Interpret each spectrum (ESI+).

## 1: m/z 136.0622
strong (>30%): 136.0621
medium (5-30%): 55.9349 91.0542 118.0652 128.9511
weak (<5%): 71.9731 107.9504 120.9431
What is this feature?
Tentative composition C5H6N5+. RT 0.0 min.

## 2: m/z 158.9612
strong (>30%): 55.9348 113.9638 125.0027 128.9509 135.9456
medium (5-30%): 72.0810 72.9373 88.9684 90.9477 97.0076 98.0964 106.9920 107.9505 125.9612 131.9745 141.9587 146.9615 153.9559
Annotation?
Likely inorganic or metal-containing ion. Confidence 0.80. RT 0.1 min.

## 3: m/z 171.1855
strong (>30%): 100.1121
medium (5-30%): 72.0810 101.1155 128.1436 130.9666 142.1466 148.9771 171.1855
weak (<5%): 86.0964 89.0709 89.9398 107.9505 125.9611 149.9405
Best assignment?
C10H23N2+; most likely C10H22N2 as [M+H]+. No structure assigned. This scan alone may not settle the call. Confidence 0.83. RT 0.1 min.
Peaks:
72.0810 = C4H10N+ (C6H13N lost)
100.1121 = C6H14N+ (C4H9N lost)
128.1436 = C8H18N+ (C2H5N lost)
171.1855 = C10H23N2+ (precursor)
Structure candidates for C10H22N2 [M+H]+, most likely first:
N,N,N',N'-tetraethylethene-1,2-diamine, CCN(C=CN(CC)CC)CC, p=0.16
none of these, p=0.84

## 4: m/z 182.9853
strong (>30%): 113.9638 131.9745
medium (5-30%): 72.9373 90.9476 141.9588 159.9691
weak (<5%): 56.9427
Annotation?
Likely inorganic or metal-containing ion. Confidence 0.80. RT 0.1 min.

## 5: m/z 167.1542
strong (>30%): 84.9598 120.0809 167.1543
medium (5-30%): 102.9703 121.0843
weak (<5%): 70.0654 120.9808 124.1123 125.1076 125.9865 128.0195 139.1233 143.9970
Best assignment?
Tentative composition C10H19N2+. May be an in-source fragment. Much of the strong signal is not assigned to this ion. RT 0.1 min.

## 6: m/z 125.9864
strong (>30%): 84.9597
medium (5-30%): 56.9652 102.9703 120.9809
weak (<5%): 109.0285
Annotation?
Probably not a sample metabolite as such: calcium adduct ion, CaC3H4NO2+. Confidence 0.65. RT 0.1 min.

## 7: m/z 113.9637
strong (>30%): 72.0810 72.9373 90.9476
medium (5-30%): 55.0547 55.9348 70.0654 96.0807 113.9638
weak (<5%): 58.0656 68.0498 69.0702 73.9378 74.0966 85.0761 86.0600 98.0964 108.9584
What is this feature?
Probably not a sample metabolite as such: iron adduct ion, FeC2H4NO+. This scan alone may not settle the call. Confidence 0.95. RT 0.1 min.

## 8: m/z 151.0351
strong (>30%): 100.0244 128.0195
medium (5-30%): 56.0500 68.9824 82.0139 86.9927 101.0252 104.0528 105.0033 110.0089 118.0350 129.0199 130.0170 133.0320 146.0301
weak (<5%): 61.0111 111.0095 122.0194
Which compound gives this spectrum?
Probably not a sample metabolite as such: magnesium adduct ion, MgC5H7N2O2+. Confidence 0.79. RT 0.1 min.

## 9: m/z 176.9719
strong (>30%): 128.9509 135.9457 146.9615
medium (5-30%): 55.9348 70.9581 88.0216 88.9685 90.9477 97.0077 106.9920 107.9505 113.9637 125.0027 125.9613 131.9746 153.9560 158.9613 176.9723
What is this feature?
Likely inorganic or metal-containing ion. Confidence 0.80. RT 0.1 min.

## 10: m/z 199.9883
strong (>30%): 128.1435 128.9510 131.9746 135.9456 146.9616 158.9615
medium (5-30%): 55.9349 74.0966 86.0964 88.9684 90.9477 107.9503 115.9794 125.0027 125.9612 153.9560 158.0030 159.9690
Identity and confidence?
Likely inorganic or metal-containing ion. Confidence 0.80. RT 0.1 min.

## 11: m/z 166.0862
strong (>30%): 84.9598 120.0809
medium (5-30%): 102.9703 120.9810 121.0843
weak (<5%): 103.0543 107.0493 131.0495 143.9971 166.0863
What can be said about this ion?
[M+H]+ of C9H11NO2; best candidate, uncertain: Phenylalanine, NC(Cc1ccccc1)C(=O)O. Confidence 0.50. RT 0.1 min.
Peaks:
120.0809 = C8H10N+ (CH2O2 lost)
166.0863 = C9H12NO2+ (precursor)
Structure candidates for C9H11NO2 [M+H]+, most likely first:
Phenylalanine, NC(Cc1ccccc1)C(=O)O, p=0.50
none of these, p=0.50

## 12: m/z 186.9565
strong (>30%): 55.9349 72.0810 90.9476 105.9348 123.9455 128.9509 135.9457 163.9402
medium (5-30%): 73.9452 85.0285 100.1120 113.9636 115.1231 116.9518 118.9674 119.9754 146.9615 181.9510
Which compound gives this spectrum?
Likely inorganic or metal-containing ion. Confidence 0.80. RT 0.1 min.

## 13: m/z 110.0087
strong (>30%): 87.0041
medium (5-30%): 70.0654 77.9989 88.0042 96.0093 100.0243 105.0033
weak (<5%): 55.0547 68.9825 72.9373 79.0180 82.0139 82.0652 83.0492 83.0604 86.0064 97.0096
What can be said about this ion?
Probably not a sample metabolite as such: magnesium adduct ion, MgC3H4NO2+. Confidence 0.94. RT 0.1 min.

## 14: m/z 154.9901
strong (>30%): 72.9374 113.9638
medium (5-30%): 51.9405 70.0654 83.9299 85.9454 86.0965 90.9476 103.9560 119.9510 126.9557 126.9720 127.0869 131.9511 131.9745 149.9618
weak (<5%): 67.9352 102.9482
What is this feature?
Likely inorganic or metal-containing ion. Confidence 0.80. RT 0.1 min.

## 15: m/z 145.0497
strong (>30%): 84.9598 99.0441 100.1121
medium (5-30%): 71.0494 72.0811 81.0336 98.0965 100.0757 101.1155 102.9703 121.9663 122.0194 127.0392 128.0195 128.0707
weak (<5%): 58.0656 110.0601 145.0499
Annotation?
Composition C6H9O4+; not identified further. Much of the strong signal is not assigned to this ion. RT 0.2 min.

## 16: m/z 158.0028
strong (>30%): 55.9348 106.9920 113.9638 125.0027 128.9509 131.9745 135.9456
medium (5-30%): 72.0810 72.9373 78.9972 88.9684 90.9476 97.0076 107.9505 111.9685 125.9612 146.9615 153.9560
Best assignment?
Likely inorganic or metal-containing ion. This scan alone may not settle the call. Confidence 0.78. RT 0.2 min.

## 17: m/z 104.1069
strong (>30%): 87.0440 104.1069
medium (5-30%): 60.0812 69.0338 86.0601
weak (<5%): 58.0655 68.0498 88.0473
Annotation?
Composition C5H14NO+; not identified further. RT 0.2 min.

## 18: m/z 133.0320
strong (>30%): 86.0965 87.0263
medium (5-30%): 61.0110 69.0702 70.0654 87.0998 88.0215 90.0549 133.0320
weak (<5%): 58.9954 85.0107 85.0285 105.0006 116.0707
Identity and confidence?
Losses from the precursor: CH2O2 to 87.0263. Fragments with one fitting formula: 69.0702 C5H9+. No confident formula. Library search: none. RT 0.3 min.

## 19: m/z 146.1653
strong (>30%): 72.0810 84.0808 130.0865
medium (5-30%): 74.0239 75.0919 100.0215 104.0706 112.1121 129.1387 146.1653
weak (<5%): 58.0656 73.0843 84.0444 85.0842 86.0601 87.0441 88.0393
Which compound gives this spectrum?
Likely spermidine, NCCCCNCCCN (C7H19N3, [M+H]+). Much of the strong signal is not assigned to this ion. RT 0.3 min.

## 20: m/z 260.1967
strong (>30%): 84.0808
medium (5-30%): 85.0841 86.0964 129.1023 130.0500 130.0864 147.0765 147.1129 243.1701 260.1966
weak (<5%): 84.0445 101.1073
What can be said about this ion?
Likely H-Lys-Leu-OH, CC(C)CC(NC(=O)C(N)CCCCN)C(=O)O or a close isomer (C12H25N3O3, [M+H]+). Class: Carboxylic acids and derivatives. Confidence 0.76. RT 0.3 min.
Peaks:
84.0808 = C5H10N+
86.0964 = C5H12N+
129.1023 = C6H13N2O+
130.0500 = C5H8NO3+
130.0864 = C6H12NO2+
147.0765 = C5H11N2O3+
147.1129 = C6H15N2O2+
243.1701 = C12H23N2O3+ (NH3 lost)
260.1966 = C12H26N3O3+ (precursor)
Structure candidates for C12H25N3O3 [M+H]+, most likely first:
Lysyl-Isoleucine, CCC(C)C(NC(=O)C(N)CCCCN)C(=O)O, p=0.09
isoleucyl-lysine, CCC(C)C(N)C(=O)NC(CCCCN)C(=O)O, p=0.05
H-Lys-Leu-OH, CC(C)CC(NC(=O)C(N)CCCCN)C(=O)O, p=0.05
6-amino-2-(2-aminohexanoylamino)hexanoic acid, CCCCC(N)C(=O)NC(CCCCN)C(=O)O, p=0.03
none of these, p=0.78

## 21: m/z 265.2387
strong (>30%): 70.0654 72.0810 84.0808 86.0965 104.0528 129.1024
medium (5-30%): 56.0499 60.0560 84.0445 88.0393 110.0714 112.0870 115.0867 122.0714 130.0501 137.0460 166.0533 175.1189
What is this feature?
Tentative composition C15H29N4+. The call may need more than this one scan. Confidence 0.53. RT 0.3 min.
Peaks:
56.0499 = C3H6N+
70.0654 = C4H8N+
72.0810 = C4H10N+
84.0808 = C5H10N+
86.0965 = C5H12N+
110.0714 = C5H8N3+
112.0870 = C5H10N3+
122.0714 = C6H8N3+

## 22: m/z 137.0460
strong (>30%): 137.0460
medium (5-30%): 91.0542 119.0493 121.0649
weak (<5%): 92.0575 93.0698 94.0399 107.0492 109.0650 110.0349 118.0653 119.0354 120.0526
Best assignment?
Composition C5H5N4O+; not identified further. RT 0.3 min.

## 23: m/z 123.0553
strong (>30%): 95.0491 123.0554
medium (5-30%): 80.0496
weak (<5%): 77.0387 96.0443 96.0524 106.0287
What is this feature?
Composition C6H7N2O+; not identified further. RT 0.3 min.

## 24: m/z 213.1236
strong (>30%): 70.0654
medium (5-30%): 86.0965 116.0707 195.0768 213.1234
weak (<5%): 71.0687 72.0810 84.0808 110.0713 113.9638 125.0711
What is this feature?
Likely Pro-Pro, O=C(O)C1CCCN1C(=O)C1CCCN1 or a close isomer (C10H16N2O3, [M+H]+). Class: Carboxylic acids and derivatives. Confidence 0.73. RT 0.3 min.
Peaks:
70.0654 = C4H8N+
72.0810 = C4H10N+
86.0965 = C5H12N+
116.0707 = C5H10NO2+ (C5H7NO lost)
213.1234 = C10H17N2O3+ (precursor)
Structure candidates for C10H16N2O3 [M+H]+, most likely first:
Pro-Pro, O=C(O)C1CCCN1C(=O)C1CCCN1, p=0.73
none of these, p=0.27

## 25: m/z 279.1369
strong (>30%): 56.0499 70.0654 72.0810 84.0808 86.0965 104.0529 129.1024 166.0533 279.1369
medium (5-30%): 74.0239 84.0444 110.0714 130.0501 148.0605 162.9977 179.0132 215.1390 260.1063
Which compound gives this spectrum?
C11H23N2O4S+; most likely C11H22N2O4S as [M+H]+. No structure assigned. Class: Carboxylic acids and derivatives. Confidence 0.88. RT 0.4 min.
Peaks:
56.0499 = C3H6N+
70.0654 = C4H8N+
72.0810 = C4H10N+
74.0239 = C2H4NO2+
84.0444 = C4H6NO+
84.0808 = C5H10N+
86.0965 = C5H12N+
104.0529 = C4H10NS+
129.1024 = C6H13N2O+
130.0501 = C5H8NO3+
148.0605 = C5H10NO4+
166.0533 = C5H12NO3S+
179.0132 = C4H7N2O4S+
215.1390 = C10H19N2O3+ (CH4OS lost)
279.1369 = C11H23N2O4S+ (precursor)
Structure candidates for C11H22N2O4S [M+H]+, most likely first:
Ile-Met(O), CCC(C)C(N)C(=O)NC(CC[S+](C)[O-])C(=O)O, p=0.06
CC(C)CC(N)C(=O)NC(CCS(C)=O)C(=O)O, p=0.04
none of these, p=0.90

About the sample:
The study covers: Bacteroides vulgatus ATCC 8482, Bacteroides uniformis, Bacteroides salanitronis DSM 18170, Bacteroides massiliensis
MS platform: Q Exactive
Preparation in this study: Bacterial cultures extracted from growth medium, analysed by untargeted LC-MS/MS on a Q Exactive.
Time: 72 h
Material: bacterial culture
Strain: G000012845 | Parabacteroides distasonis CL03T12C09
Treatment: no bile acids (control)
Study: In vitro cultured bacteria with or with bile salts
Tags: Bile acids, Mono-culture
Accession: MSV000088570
